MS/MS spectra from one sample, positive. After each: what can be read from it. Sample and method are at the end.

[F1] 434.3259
strong (>30%): 69.0701 [C5H9+] 93.0700 [C7H9+] 104.9851 121.1011 [C9H13+] 147.1169 [C11H15+] 149.1924
ID: Tentative composition C26H44NO4+. Eluted at 5.5 min.
Ranked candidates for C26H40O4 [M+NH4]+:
  CCC(=O)OCC12C(=CCCC1C)CCC1C3CCC(OC(=O)CC)C3(C)CCC12, p=0.11
  something else, p=0.89

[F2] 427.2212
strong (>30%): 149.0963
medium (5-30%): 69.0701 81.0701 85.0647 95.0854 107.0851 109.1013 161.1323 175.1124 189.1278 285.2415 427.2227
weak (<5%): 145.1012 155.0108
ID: By mass alone: 161.1323 C12H17+, 149.0963 C10H13O+, 109.1013 C8H13+, 107.0851 C8H11+, 95.0854 C7H11+, 85.0647 C5H9O+, 81.0701 C6H9+, 69.0701 C5H9+. Candidate ion formulas, none certain: C20H37NaO6P+ 0.16. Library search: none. Eluted at 5.5 min.

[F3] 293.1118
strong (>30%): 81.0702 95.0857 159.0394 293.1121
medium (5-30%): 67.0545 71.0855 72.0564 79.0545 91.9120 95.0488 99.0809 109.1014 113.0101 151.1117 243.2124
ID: By mass alone: 151.1117 C10H15O+, 109.1014 C8H13+, 99.0809 C6H11O+, 95.0857 C7H11+, 81.0702 C6H9+, 79.0545 C6H7+, 71.0855 C5H11+, 67.0545 C5H7+. No formula scored well. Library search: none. Eluted at 5.6 min.

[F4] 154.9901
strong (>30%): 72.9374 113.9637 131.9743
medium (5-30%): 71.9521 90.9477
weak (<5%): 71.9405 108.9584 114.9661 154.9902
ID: Reads as inorganic or metal-containing ion. Eluted at 5.6 min.

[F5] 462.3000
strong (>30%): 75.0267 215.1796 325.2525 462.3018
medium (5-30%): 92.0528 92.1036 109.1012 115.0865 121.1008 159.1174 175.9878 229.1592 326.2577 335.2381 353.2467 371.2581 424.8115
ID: By mass alone: 159.1174 C12H15+, 121.1008 C9H13+, 115.0865 C5H11N2O+, 109.1012 C8H13+. No formula scored well. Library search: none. Eluted at 5.6 min.

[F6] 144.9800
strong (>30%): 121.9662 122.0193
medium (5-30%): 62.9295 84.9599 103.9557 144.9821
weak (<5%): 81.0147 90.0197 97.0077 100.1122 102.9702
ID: Reads as inorganic or metal-containing ion. Eluted at 5.6 min.

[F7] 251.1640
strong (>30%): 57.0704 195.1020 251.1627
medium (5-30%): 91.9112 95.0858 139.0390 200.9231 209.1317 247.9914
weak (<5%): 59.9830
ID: Precursor loses C4H8 to 195.1020. Candidate ion formulas, none certain: C15H23O3+ 0.70. If right, neutral C15H22O3, [M+H]+. If C15H23O3+: peaks explained: 195.1020 C11H15O3+, 139.0390 C7H7O3+, 95.0858 C7H11+, 57.0704 C4H9+. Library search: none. Eluted at 5.6 min.

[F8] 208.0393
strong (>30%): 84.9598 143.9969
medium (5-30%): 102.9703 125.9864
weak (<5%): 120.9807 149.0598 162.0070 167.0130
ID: Likely calcium adduct ion: CaC7H10N3O2+. Eluted at 5.7 min.

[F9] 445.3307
strong (>30%): 445.3316 [C28H45O4+ precursor]
medium (5-30%): 69.0703 [C5H9+] 81.0701 [C6H9+] 93.0699 [C7H9+] 95.0855 [C7H11+] 107.0859 [C8H11+] 109.1011 [C8H13+] 121.1011 [C9H13+] 151.0753 [C9H11O2+] 177.1633 [C13H21+] 221.1172 [C13H17O3+] 223.1332 [C13H19O3+] 275.1632 [C17H23O3+] 277.1791 [C17H25O3+] 409.3111 [C28H41O2+ loss of 2 H2O] 427.3243
weak (<5%): 83.0857 [C6H11+] 149.1326 [C11H17+] 233.1533 [C15H21O2+] 259.1694 [C17H23O2+] 278.1832 315.1937
ID: C28H45O4+; most likely C28H44O4 as [M+H]+. No structure assigned. Eluted at 5.7 min.

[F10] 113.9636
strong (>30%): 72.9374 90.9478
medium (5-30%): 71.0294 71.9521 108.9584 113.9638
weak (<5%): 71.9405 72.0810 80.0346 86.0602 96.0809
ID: Likely iron adduct ion: FeC2H4NO+. Eluted at 5.7 min.

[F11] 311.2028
strong (>30%): 173.0969 [C12H13O+] 174.1041 [C12H14O+•] 283.1690 [C19H23O2+ loss of C2H4]
medium (5-30%): 62.9110 86.0418 91.9090 95.0854 [C7H11+] 100.9274 127.0579 175.0750 [C11H11O2+] 234.7386 268.1462 [C18H20O2+•] 275.9066 296.1409 311.1997 [C21H27O2+ precursor]
ID: Tentative composition C21H27O2+. Eluted at 5.7 min.

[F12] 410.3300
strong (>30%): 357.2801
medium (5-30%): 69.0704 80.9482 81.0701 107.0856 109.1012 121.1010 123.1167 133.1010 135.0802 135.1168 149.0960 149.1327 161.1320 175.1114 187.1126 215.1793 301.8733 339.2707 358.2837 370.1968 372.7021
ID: By mass alone: 161.1320 C12H17+, 149.1327 C11H17+, 149.0960 C10H13O+, 135.1168 C10H15+, 133.1010 C10H13+, 123.1167 C9H15+, 121.1010 C9H13+, 109.1012 C8H13+, 107.0856 C8H11+, 81.0701 C6H9+, 69.0704 C5H9+. No formula scored well. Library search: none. Eluted at 5.7 min.

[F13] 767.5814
strong (>30%): 357.2791 [C24H37O2+]
medium (5-30%): 81.0700 [C6H9+] 135.1168 [C10H15+] 161.1330 [C12H17+] 195.1380 [C12H19O2+] 215.1801 [C16H23+] 229.1957 [C17H25+] 243.2111 [C18H27+] 321.2576 [C24H33+] 339.2668 358.2828
weak (<5%): 95.0857 [C7H11+] 107.0856 121.1013 133.1011 147.1168 [C11H15+] 149.1326 [C11H17+] 175.1483 [C13H19+] 189.1635 201.1642 221.1546 [C14H21O2+] 275.2024
ID: [M+H]+ of C48H78O7; a weak lead is CC(CCC(=O)OC1CCC2(C)C(CCC3C2CC(O)C2(C)C(C(C)CCC(=O)O)CCC32)C1)C1CCC2C3CCC4CC(O)CCC4(C)C3CC(O)C12C or something close to it. Class: Steroids and steroid derivatives. Eluted at 5.8 min.

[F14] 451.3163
strong (>30%): 61.0401
medium (5-30%): 337.2531 [C24H33O+] 355.2625 [C24H35O2+ loss of CH8N2O3] 373.2733 [C24H37O3+ loss of CH6N2O2]
weak (<5%): 56.0352 60.0446 95.0859 104.9654 107.0860 110.9512 145.1015 147.1171 213.1647 228.9911 229.1591 237.1645 319.2414 356.2665 385.3017
ID: C25H43N2O5+; most likely C25H42N2O5 as [M+H]+. No structure assigned. A better scan would help confirm this. Eluted at 5.8 min.
Ranked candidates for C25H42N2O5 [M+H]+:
  CC(CCC(=O)O)C1CCC2C3C(O)CC4CC(NC(N)=O)CCC4(C)C3CC(O)C12C (in silico), p=0.12
  something else, p=0.88

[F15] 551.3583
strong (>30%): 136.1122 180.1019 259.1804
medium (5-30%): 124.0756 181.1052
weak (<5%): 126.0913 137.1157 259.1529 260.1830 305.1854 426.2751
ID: By mass alone: 136.1122 C9H14N+, 124.0756 C7H10NO+. Candidate ion formulas, none certain: C32H47N4O4+ 0.13. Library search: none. Eluted at 5.8 min.

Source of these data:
Source: Rattus norvegicus
Acquired on: Q Exactive
Study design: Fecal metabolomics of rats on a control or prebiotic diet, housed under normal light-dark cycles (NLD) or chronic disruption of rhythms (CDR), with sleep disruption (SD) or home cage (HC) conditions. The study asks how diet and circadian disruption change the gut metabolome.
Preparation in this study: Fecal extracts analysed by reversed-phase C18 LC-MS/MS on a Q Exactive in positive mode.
Setting: chronic disruption of rhythms
Treatment: control diet
Material: feces
Title: ONR Primary - Rat - fecal
